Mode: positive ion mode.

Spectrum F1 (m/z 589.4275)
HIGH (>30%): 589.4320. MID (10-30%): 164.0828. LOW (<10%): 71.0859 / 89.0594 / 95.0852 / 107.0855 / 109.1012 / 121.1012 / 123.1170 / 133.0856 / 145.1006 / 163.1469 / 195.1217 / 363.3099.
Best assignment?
Fragments with one fitting formula: 133.0856 C6H13O3+, 95.0852 C7H11+, 89.0594 C4H9O2+. RT 641 s.

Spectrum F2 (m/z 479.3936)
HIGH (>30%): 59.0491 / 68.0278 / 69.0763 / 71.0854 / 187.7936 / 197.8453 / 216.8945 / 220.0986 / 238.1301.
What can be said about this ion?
Composition C26H55O7+; not identified further. A better scan would help confirm this. RT 634 s.

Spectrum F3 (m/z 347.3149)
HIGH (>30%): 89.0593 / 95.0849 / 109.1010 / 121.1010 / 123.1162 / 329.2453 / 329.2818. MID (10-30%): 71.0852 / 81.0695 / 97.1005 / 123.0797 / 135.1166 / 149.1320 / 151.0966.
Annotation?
Peaks explained: 151.0966 C6H15O4+, 135.1166 C10H15+, 123.1162 C9H15+, 121.1010 C9H13+, 109.1010 C8H13+, 95.0849 C7H11+. C20H43O4+; most likely C20H42O4 as [M+H]+. No structure assigned. RT 645 s.
Chance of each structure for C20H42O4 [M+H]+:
- 2-[2-(2-tetradecoxyethoxy)ethoxy]ethanol, CCCCCCCCCCCCCCOCCOCCOCCO 20%
- not listed 80%

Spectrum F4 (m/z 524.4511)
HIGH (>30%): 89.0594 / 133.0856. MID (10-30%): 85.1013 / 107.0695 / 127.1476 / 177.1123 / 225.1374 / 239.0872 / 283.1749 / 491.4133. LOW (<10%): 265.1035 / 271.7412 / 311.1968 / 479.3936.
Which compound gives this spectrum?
Tentatively CCCCCCCCCCCCCCCCOCCOCCOCCOCCOCCOCCO or a related isomer (C28H58O7, [M+NH4]+). RT 688 s.
Chance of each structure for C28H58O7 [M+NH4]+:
- CCCCCCCCCCCCCCCCOCCOCCOCCOCCOCCOCCO 39%
- not listed 61%

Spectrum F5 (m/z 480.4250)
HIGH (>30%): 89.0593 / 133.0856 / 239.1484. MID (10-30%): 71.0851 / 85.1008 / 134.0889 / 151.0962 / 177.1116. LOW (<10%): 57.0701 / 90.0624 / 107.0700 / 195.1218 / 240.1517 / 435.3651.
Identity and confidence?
Fragments: 239.1484 C10H23O6+, 85.1008 C6H13+, 71.0851 C5H11+. Tentatively 2-[2-[2-[2-(2-hexadecoxyethoxy)ethoxy]ethoxy]ethoxy]ethanol, CCCCCCCCCCCCCCCCOCCOCCOCCOCCOCCO or a related isomer (C26H54O6, [M+NH4]+). RT 685 s.
Chance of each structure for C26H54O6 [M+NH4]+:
- 2-[2-[2-[2-(2-hexadecoxyethoxy)ethoxy]ethoxy]ethoxy]ethanol, CCCCCCCCCCCCCCCCOCCOCCOCCOCCOCCO 56%
- not listed 44%

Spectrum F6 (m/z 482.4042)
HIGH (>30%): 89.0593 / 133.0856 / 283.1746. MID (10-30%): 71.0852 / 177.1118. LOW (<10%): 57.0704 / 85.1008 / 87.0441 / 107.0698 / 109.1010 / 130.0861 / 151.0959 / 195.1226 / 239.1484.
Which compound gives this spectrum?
C25H56NO7+; most likely C25H52O7 as [M+NH4]+. No structure assigned. Class: Organooxygen compounds. RT 660 s.
Chance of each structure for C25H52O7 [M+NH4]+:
- CCCCCCCCCCCCCOCCOCCOCCOCCOCCOCCO 27%
- CCCCCCCCCCCC(C)OCCOCCOCCOCCOCCOCCO (in silico) 8%
- not listed 65%

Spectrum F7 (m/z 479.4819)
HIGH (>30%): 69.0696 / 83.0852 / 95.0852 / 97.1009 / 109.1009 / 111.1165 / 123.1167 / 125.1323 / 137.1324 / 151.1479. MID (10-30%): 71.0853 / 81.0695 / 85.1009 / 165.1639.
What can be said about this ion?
Main product ions: 111.1165 C8H15+, 109.1009 C8H13+, 97.1009 C7H13+, 69.0696 C5H9+. Tentative composition C32H63O2+. RT 757 s.

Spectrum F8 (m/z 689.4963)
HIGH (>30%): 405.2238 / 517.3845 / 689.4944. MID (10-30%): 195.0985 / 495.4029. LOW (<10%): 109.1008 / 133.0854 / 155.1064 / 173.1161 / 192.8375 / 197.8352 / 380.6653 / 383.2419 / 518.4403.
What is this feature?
Tentative composition C39H70NaO8+. RT 732 s.

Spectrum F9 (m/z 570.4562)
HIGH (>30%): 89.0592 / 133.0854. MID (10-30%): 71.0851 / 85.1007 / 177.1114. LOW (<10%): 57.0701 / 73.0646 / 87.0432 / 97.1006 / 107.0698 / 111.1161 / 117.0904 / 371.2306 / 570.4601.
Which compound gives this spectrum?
Tentatively CCCCCCCCCCCCCOCCOCCOCCOCCOCCOCCOCCOCCO or a related isomer (C29H60O9, [M+NH4]+). Class: Organooxygen compounds. RT 670 s.
Chance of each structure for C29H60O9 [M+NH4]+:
- CCCCCCCCCCCCCOCCOCCOCCOCCOCCOCCOCCOCCO 32%
- CC(C)CCCCCCCCCCOCCOCCOCCOCCOCCOCCOCCOCCO 10%
- not listed 58%

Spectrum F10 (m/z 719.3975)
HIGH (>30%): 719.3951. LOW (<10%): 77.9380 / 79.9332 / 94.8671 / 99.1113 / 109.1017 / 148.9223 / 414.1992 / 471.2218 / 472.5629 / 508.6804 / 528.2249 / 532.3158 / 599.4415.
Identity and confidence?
Tentative composition C37H60NaO12+. A better scan would help confirm this. RT 722 s.

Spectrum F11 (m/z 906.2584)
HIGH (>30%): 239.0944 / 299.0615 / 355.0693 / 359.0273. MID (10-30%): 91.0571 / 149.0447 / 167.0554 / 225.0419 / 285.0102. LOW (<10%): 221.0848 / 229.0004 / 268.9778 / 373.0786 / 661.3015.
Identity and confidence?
Likely siloxane background ion. RT 729 s.

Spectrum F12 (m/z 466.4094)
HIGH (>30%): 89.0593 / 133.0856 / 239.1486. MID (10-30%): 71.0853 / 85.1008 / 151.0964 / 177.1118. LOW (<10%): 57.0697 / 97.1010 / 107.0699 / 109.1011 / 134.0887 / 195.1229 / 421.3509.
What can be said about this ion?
Fragment formulas: 239.1486 C10H23O6+, 85.1008 C6H13+, 71.0853 C5H11+. Tentatively CCCCCCCCCCCCCCCOCCOCCOCCOCCOCCO or a related isomer (C25H52O6, [M+NH4]+). Class: Organooxygen compounds. RT 664 s.
Chance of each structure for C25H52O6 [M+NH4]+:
- CCCCCCCCCCCCCCCOCCOCCOCCOCCOCCO 51%
- not listed 49%

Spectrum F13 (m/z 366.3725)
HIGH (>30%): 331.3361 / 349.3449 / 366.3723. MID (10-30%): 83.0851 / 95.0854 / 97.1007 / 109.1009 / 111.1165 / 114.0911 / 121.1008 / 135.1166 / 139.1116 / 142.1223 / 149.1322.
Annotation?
Peaks explained: 349.3449 C24H45O+, 97.1007 C7H13+. Composition C24H48NO+; not identified further. RT 728 s.

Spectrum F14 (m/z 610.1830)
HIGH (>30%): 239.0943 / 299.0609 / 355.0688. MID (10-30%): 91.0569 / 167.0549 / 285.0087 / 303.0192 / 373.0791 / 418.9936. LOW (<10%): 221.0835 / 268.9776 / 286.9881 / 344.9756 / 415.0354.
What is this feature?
Likely siloxane background ion. RT 816 s.

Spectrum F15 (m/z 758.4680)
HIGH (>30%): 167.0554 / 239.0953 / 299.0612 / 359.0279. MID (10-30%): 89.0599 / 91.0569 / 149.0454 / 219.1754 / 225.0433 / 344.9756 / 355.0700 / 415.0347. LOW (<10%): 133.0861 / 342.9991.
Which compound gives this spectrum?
Likely siloxane background ion. RT 693 s.

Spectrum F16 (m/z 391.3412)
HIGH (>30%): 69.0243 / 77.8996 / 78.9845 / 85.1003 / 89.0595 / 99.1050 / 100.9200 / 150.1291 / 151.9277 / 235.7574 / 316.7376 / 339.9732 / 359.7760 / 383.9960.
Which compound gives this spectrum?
Tentative composition C22H47O5+. RT 642 s.

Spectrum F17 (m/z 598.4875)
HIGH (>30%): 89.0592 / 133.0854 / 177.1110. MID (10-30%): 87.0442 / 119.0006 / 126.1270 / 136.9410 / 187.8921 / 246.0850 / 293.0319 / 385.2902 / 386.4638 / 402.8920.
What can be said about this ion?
C31H68NO9+; most likely C31H64O9 as [M+NH4]+. No structure assigned. RT 665 s.
Chance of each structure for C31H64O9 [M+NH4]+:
- CCCCCCCCCCCCCCCOCCOCCOCCOCCOCCOCCOCCOCCO 53%
- CC(C)CCCC(C)CCCC(C)CCOCCOCCOCCOCCOCCOCCOCCOCCO 4%
- not listed 43%

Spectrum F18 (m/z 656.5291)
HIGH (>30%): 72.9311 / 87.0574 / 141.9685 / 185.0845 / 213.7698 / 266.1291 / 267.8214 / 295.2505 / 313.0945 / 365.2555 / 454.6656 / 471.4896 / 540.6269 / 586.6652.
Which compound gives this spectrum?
Composition C34H74NO10+; not identified further. A better scan would help confirm this. RT 654 s.

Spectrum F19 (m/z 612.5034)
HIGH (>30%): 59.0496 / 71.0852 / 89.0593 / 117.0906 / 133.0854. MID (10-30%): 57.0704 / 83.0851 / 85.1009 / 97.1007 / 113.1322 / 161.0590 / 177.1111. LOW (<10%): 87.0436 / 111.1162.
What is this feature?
Peaks explained: 117.0906 C6H13O2+, 113.1322 C8H17+, 85.1009 C6H13+, 71.0852 C5H11+, 59.0496 C3H7O+, 57.0704 C4H9+. C32H70NO9+; most likely C32H66O9 as [M+NH4]+. No structure assigned. RT 658 s.
Chance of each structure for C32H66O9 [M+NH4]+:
- CCCCCCCCCCCCOCC(C)OCC(C)OCC(C)OCC(C)OCCOCCOCCOCCO 7%
- CCCCCCCCOCC(C)OCC(C)OCC(C)OCC(C)OCC(C)OCC(C)OCC(C)OCC(C)O (in silico) 5%
- CCCCCCCCCCCCCCCCOCCOCCOCCOCCOCCOCCOCCOCCO 4%
- not listed 84%

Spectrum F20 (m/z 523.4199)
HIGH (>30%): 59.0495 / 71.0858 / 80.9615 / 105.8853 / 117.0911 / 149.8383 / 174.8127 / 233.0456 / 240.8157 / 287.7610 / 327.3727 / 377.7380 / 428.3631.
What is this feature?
Tentative composition C28H59O8+. A better scan would help confirm this. RT 633 s.

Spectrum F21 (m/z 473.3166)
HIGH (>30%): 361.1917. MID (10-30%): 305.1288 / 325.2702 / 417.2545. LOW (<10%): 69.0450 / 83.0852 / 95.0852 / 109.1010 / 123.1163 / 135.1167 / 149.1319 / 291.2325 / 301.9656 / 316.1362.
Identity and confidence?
C29H46O3P+; most likely C29H45O3P as [M+H]+. No structure assigned. A better scan would help confirm this. RT 675 s.
Chance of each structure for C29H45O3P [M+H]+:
- bis(2,4-ditert-butylphenyl) methyl phosphite, COP(Oc1ccc(C(C)(C)C)cc1C(C)(C)C)Oc1ccc(C(C)(C)C)cc1C(C)(C)C 19%
- CC(C)(C)c1ccc(OP(C)(=O)Oc2ccc(C(C)(C)C)cc2C(C)(C)C)c(C(C)(C)C)c1 10%
- not listed 71%

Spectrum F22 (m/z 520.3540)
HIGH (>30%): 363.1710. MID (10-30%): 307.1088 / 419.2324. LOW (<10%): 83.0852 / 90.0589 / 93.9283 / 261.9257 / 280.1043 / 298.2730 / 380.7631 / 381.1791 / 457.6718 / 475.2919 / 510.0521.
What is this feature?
[M+NH4]+ of C30H47O4P; best candidate, uncertain: bis(2,4-ditert-butylphenyl) ethyl phosphate, CCOP(=O)(Oc1ccc(C(C)(C)C)cc1C(C)(C)C)Oc1ccc(C(C)(C)C)cc1C(C)(C)C. RT 720 s.
Chance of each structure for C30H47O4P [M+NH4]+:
- bis(2,4-ditert-butylphenyl) ethyl phosphate, CCOP(=O)(Oc1ccc(C(C)(C)C)cc1C(C)(C)C)Oc1ccc(C(C)(C)C)cc1C(C)(C)C 60%
- not listed 40%

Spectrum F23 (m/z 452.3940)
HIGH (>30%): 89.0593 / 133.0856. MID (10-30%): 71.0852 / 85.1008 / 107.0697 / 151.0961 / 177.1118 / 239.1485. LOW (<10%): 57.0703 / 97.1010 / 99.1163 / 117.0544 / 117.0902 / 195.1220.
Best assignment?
Likely CCCCCCCCCCCCCCOCCOCCOCCOCCOCCO or a close isomer (C24H50O6, [M+NH4]+). RT 642 s.
Chance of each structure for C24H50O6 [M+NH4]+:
- CCCCCCCCCCCCCCOCCOCCOCCOCCOCCO 72%
- not listed 28%

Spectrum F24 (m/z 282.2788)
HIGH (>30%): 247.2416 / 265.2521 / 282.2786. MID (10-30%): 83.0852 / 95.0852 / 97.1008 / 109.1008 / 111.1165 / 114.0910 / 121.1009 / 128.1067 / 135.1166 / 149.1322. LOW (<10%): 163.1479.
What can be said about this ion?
Assigned ions: 265.2521 C18H33O+, 247.2416 C18H31+. A weak lead: FA 18:1 amide, C18H35NO, [M+H]+. RT 633 s.

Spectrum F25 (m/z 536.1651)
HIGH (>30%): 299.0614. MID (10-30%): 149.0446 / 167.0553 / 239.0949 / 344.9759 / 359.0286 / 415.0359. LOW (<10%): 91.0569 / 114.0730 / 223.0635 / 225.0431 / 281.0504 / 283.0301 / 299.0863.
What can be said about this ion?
Likely siloxane background ion. RT 756 s.

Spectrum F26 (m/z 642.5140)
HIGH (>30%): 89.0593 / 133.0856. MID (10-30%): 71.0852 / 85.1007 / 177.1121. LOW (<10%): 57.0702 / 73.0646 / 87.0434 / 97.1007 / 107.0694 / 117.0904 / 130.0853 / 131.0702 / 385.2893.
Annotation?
Tentatively CCCCCCCCCCCCCCCOCCOCCOCCOCCOCCOCCOCCOCCOCCO or a related isomer (C33H68O10, [M+NH4]+). Class: Organooxygen compounds. RT 674 s.
Chance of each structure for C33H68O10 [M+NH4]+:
- CCCCCCCCCCCCCCCOCCOCCOCCOCCOCCOCCOCCOCCOCCO 57%
- not listed 43%

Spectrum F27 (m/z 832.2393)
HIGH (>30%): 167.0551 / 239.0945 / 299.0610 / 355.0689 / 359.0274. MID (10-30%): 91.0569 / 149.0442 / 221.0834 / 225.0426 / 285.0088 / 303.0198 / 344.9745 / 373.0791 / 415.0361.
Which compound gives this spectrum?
Likely siloxane background ion. RT 782 s.

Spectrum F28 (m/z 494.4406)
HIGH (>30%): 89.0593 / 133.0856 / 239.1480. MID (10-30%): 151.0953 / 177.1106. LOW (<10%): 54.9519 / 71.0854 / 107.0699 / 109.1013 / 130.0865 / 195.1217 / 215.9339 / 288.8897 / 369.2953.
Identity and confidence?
C27H60NO6+; most likely C27H56O6 as [M+NH4]+. No structure assigned. RT 696 s.
Chance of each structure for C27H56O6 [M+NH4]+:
- CCCCCCCCCCCCCCCCCOCCOCCOCCOCCOCCO 39%
- not listed 61%

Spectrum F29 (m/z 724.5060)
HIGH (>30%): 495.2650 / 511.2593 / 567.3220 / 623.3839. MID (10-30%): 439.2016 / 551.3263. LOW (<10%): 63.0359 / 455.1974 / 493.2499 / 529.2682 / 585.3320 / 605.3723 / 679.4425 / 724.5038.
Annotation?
Formula candidates: C44H71NO5P+ (67% of fragment height). RT 727 s.

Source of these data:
Source given for the study: environmental samples
Instrument: LTQ Orbitrap Elite
Material: sea spray aerosol on filter
Project: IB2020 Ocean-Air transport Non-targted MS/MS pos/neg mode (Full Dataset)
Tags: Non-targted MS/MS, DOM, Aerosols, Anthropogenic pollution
